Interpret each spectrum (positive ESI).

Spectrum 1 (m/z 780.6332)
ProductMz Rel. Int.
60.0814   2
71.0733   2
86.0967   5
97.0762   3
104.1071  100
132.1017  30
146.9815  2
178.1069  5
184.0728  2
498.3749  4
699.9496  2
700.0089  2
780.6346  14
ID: Ion C46H86NO8+, likely [M]+ of C46H86NO8; structure open. Likely class: Glycerolipids. (p = 0.88). Retention 12.4 min. CE 30.
Annotated peaks: m/z 780.6346 precursor; m/z 178.1069 C7H16NO4+; m/z 132.1017 C6H14NO2+; m/z 104.1071 C5H14NO+; m/z 86.0967 C5H12N+

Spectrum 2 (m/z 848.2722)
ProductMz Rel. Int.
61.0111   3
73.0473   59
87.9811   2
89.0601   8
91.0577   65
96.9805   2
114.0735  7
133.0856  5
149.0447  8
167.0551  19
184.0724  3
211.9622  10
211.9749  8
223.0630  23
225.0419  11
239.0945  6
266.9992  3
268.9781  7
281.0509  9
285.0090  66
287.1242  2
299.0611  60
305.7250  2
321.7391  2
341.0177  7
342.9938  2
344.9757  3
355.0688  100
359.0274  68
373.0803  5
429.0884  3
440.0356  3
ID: Reads as siloxane background ion. (p = 0.95). Retention 12.4 min. CE 30.

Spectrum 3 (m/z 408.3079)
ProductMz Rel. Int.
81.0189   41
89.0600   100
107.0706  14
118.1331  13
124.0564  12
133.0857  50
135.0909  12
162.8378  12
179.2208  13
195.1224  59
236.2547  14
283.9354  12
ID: By mass alone: 133.0857 C6H13O3+, 107.0706 C4H11O3+, 89.0600 C4H9O2+. No confident formula. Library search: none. Retention 12.4 min. CE 30.

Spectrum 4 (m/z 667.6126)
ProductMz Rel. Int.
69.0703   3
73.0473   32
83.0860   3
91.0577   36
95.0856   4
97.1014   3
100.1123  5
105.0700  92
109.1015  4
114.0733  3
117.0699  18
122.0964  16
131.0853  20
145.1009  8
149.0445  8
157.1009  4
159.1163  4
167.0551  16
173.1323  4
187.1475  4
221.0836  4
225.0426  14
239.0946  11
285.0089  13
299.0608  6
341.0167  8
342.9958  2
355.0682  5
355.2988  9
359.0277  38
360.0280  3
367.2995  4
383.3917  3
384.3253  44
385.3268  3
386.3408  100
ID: By mass alone: 149.0445 C5H9O5+, 145.1009 C11H13+, 131.0853 C10H11+, 122.0964 C8H12N+, 117.0699 C9H9+, 105.0700 C8H9+, 100.1123 C6H14N+. No confident formula. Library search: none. Retention 12.3 min. CE 30.

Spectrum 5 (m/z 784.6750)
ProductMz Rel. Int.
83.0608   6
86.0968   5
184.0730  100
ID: By mass alone: 86.0968 C5H12N+, 83.0608 C4H7N2+. No confident formula. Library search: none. The spectrum may be mixed. Retention 12.3 min. CE 30.

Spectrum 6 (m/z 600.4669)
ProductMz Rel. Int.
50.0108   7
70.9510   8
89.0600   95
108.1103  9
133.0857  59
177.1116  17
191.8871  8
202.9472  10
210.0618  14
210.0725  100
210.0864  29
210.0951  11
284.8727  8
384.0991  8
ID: Ion formula C30H66NO10+; adduct and structure open. Likely class: Organooxygen compounds. This scan alone may not settle the call. (p = 0.97). Retention 12.4 min. CE 30.
Annotated peaks: m/z 210.0618 C6H12NO7+; m/z 177.1116 C8H17O4+; m/z 133.0857 C6H13O3+; m/z 89.0600 C4H9O2+

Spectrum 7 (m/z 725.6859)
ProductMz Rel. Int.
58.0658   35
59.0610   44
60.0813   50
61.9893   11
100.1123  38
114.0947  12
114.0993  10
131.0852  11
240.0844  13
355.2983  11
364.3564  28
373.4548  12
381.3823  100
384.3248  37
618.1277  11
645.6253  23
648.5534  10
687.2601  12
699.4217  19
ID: By mass alone: 131.0852 C10H11+, 100.1123 C6H14N+, 60.0813 C3H10N+. No confident formula. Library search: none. The spectrum may be mixed. Retention 12.4 min. CE 30.

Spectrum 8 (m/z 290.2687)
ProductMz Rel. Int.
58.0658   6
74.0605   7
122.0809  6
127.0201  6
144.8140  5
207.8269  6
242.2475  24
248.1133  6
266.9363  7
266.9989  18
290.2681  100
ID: Ion formula C16H36NO3+; adduct and structure open. Retention 12.4 min. CE 30.

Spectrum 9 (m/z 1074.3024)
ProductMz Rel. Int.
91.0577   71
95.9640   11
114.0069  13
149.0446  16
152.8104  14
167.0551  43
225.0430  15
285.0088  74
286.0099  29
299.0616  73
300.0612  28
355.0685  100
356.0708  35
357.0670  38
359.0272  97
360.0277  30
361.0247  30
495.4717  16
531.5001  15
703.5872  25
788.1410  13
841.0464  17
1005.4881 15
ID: Reads as siloxane background ion. (p = 0.95). Retention 12.4 min. CE 30.

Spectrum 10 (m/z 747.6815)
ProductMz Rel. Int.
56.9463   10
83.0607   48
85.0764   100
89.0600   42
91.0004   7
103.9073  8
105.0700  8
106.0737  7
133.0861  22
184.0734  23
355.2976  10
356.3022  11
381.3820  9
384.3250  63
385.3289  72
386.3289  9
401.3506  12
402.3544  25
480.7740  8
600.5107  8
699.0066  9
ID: By mass alone: 133.0861 C6H13O3+, 105.0700 C8H9+, 89.0600 C4H9O2+, 85.0764 C4H9N2+, 83.0607 C4H7N2+. No confident formula. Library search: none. Retention 12.4 min. CE 30.

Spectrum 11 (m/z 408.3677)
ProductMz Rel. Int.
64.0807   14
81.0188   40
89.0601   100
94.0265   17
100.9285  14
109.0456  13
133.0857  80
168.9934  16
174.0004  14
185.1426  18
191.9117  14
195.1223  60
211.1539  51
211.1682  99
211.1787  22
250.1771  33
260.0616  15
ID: Best ion formula, uncertain: C22H50NO5+. (p = 0.62). Retention 12.3 min. CE 30.
Annotated peaks: m/z 195.1223 C8H19O5+; m/z 81.0188 CH5O4+

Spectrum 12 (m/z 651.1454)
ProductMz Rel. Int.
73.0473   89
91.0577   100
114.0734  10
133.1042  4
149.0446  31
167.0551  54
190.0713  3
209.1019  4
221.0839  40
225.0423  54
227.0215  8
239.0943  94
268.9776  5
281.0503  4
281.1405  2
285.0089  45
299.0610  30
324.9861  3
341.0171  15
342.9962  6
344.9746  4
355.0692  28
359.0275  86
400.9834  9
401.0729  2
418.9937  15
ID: Reads as siloxane background ion. (p = 0.95). Retention 12.3 min. CE 30.

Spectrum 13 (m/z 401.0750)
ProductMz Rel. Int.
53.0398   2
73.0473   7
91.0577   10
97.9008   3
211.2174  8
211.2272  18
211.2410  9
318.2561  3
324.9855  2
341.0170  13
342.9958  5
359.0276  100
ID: Reads as siloxane background ion. (p = 0.95). Retention 12.3 min. CE 30.

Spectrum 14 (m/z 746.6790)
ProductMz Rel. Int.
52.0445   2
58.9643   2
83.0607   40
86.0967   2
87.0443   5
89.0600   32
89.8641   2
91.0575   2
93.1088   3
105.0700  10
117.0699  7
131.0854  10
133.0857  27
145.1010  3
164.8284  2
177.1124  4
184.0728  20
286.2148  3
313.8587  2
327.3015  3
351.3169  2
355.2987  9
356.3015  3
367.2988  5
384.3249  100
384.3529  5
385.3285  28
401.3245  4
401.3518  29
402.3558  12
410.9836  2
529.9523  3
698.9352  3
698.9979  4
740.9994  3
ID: By mass alone: 133.0857 C6H13O3+, 131.0854 C10H11+, 117.0699 C9H9+, 105.0700 C8H9+, 89.0600 C4H9O2+, 83.0607 C4H7N2+. No confident formula. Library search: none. Retention 12.4 min. CE 30.

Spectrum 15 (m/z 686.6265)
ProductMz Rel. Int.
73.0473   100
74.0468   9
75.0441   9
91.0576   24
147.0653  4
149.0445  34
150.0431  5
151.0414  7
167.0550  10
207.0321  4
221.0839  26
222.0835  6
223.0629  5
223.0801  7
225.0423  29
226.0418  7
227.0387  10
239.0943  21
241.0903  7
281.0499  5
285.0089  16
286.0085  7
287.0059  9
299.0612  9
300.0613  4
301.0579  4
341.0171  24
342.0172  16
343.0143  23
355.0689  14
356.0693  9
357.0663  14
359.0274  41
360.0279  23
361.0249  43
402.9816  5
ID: By mass alone: 149.0445 C5H9O5+, 75.0441 C3H7O2+. No confident formula. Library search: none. The spectrum may be mixed. Retention 12.4 min. CE 30.

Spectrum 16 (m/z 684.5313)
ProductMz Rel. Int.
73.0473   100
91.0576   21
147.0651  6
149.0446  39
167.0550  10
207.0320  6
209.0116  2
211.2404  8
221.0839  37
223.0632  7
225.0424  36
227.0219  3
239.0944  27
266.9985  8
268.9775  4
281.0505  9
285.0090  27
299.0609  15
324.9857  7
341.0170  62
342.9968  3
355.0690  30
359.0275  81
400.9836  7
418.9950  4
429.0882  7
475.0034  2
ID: Reads as siloxane background ion. (p = 0.95) The spectrum may be mixed. Retention 12.3 min. CE 30.

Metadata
Instrument: Thermo Q Exactive HF-X Orbitrap
Sample: run type: pooled QC; method: reversed phase C30, polarity switching; chromatography: Reversed phase; Thermo Accucore C30 (150 x 2.1 mm, 2.6 µm); sec fraction: QC Pool; material: Blood (plasma)
Dataset: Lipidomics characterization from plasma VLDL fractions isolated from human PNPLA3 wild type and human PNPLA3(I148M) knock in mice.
